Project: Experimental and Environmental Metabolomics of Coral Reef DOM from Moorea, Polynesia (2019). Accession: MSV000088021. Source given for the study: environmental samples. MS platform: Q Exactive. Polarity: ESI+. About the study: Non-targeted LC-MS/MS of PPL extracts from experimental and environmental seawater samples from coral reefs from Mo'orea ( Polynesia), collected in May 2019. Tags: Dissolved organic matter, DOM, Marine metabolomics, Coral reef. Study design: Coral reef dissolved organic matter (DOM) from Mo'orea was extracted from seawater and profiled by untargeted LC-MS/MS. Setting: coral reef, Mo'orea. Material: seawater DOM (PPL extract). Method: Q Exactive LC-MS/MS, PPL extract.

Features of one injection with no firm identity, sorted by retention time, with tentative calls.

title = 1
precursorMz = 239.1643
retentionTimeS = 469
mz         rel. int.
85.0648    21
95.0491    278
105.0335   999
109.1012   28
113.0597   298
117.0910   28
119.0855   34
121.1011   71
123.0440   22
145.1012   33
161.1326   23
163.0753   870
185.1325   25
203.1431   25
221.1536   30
Ion C14H23O3+, likely [M+H]+ of C14H22O3; structure open. (p = 0.85)

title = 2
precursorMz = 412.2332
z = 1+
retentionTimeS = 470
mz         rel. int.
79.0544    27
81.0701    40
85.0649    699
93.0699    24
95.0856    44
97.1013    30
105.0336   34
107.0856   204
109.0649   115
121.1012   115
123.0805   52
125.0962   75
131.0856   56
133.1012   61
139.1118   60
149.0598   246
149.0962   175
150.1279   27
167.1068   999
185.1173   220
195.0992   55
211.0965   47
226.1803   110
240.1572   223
Ion C21H34NO7+, likely [M+NH4]+ of C21H30O7; structure open. (p = 0.87)

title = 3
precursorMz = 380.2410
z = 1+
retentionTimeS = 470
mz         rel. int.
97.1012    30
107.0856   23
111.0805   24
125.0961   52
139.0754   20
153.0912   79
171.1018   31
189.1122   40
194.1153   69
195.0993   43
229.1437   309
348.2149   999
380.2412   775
Ion C19H35NNaO5+, likely [M+Na]+ of C19H35NO5; structure open. (p = 0.85)

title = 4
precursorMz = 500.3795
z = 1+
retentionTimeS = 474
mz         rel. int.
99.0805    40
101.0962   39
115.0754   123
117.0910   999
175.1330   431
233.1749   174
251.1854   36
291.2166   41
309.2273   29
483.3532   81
Likely PPG (8), CC(O)COC(C)COC(C)COC(C)COC(C)COC(C)COC(C)COC(C)CO (C24H50O9, [M+NH4]+). Likely class: Organooxygen compounds. (p = 0.77).
Candidates for C24H50O9 [M+NH4]+, with the chance of each: 77% PPG (8), CC(O)COC(C)COC(C)COC(C)COC(C)COC(C)COC(C)COC(C)CO; 5% OCCCOCCCOCCCOCCCOCCCOCCCOCCCOCCCO; 4% CC(O)COC(C)COC(C)COC(C)COCC(C)OCC(C)OCC(C)OCC(C)O; 14% none of these

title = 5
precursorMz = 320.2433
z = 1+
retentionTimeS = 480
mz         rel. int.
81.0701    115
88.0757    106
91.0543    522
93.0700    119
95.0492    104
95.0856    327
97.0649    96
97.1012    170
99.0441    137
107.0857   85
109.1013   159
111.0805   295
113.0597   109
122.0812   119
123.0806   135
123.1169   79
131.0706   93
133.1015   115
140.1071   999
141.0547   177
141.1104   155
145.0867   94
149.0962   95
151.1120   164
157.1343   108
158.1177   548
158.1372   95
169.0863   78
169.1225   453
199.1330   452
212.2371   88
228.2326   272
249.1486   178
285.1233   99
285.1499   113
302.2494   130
Ion formula probably C16H34NO5+. This ion alone may not settle the call. (p = 0.89)

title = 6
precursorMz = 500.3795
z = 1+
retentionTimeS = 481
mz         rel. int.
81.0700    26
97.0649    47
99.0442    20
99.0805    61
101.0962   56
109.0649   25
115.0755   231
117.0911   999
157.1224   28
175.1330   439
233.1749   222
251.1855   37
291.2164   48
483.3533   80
Likely PPG (8), CC(O)COC(C)COC(C)COC(C)COC(C)COC(C)COC(C)COC(C)CO (C24H50O9, [M+NH4]+). Likely class: Organooxygen compounds. (p = 0.76).
Candidates for C24H50O9 [M+NH4]+, with the chance of each: 76% PPG (8), CC(O)COC(C)COC(C)COC(C)COC(C)COC(C)COC(C)COC(C)CO; 5% OCCCOCCCOCCCOCCCOCCCOCCCOCCCOCCCO; 4% CC(O)COC(C)COC(C)COC(C)COCC(C)OCC(C)OCC(C)OCC(C)O; 15% none of these

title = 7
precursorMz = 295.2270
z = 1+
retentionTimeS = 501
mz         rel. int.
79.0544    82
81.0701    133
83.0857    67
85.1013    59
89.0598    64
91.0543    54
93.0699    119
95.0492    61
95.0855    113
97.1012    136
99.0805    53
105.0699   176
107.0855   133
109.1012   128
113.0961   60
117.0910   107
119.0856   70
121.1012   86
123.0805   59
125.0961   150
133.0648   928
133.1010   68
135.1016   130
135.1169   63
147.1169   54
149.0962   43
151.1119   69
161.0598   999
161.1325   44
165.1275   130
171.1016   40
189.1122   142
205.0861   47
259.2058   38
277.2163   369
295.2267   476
The ion is C18H31O3+. (p = 0.99)

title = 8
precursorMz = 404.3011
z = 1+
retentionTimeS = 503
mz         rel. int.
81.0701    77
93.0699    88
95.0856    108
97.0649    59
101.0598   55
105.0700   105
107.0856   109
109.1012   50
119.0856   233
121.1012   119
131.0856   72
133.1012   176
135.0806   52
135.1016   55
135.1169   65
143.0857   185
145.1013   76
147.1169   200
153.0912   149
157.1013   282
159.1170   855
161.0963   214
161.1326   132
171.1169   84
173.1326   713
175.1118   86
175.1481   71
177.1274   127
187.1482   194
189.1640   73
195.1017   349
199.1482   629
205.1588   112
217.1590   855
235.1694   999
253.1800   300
Ion C21H42NO6+, likely [M+NH4]+ of C21H38O6; structure open. (p = 0.77)

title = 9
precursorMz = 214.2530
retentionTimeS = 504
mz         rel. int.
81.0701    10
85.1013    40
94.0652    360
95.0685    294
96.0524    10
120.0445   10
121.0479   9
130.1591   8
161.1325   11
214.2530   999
The ion is C14H32N+.

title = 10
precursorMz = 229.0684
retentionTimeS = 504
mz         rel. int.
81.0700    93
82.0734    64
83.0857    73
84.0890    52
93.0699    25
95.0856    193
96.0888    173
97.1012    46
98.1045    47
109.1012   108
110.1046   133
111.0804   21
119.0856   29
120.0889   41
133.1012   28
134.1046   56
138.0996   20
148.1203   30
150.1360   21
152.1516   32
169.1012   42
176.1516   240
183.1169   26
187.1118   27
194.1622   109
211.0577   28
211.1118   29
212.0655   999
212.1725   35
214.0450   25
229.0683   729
Ion formula probably C14H13OS+. (p = 0.65)

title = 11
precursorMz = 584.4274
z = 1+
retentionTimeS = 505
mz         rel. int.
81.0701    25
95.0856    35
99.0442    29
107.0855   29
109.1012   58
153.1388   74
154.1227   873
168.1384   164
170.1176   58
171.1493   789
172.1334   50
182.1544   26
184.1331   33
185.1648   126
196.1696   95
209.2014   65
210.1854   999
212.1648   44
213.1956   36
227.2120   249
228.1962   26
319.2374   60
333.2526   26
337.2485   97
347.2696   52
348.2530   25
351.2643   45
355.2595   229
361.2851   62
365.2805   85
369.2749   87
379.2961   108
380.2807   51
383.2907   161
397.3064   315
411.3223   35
Ion formula probably C31H58N3O7+. This ion alone may not settle the call. (p = 0.58)

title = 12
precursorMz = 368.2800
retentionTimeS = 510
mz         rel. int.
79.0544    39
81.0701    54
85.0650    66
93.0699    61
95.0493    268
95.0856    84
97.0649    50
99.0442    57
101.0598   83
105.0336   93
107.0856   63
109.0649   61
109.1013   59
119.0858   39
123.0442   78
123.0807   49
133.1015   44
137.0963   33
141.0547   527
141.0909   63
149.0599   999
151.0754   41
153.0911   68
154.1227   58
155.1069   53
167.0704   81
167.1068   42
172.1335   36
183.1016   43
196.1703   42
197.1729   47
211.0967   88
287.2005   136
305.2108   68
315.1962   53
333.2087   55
Ion C21H38NO4+, likely [M+NH4]+ of C21H34O4; structure open. (p = 0.76)

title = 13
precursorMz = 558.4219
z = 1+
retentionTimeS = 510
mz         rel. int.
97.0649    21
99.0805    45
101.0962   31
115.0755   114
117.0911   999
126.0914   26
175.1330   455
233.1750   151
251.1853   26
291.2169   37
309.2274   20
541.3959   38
Tentatively PPG (9), CC(O)COC(C)COC(C)COC(C)COC(C)COC(C)COC(C)COC(C)COC(C)CO (C27H56O10, [M+NH4]+). Likely class: Organooxygen compounds. (p = 0.67).
Candidates for C27H56O10 [M+NH4]+, with the chance of each: 67% PPG (9), CC(O)COC(C)COC(C)COC(C)COC(C)COC(C)COC(C)COC(C)COC(C)CO; 33% none of these

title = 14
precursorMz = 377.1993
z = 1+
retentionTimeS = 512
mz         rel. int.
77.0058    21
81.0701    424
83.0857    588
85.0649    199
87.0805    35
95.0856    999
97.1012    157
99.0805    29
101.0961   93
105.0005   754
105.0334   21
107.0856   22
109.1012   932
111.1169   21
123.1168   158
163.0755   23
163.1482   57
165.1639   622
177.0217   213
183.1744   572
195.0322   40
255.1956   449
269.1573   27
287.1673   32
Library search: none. Ranked ion formulas (unconfirmed): C18H33O6S+, score 0.54. Top candidate: [M+H]+ of C18H32O6S. Low-mass fragments fit 165.1639 C12H21+, 109.1012 C8H13+, 95.0856 C7H11+.

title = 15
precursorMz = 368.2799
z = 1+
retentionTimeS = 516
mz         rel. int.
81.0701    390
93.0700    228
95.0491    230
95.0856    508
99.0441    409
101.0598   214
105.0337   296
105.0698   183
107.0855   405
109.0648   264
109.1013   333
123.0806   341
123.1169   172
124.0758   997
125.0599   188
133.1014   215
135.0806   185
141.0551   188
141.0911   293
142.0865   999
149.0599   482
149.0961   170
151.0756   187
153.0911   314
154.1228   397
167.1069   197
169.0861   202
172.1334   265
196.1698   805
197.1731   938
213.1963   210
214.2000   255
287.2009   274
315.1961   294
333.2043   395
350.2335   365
Ion formula probably C21H38NO4+. (p = 0.72)
